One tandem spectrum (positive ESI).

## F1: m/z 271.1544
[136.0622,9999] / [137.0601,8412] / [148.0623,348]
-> Ion formula C14H23O5+; adduct and structure open. This scan alone may not settle the call. Some main peaks are unassigned, so the spectrum may be mixed. Elutes at 6.4 min.

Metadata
Organism: Cyrtopodium glutiniferum
Instrument: Q Exactive Plus
Preparation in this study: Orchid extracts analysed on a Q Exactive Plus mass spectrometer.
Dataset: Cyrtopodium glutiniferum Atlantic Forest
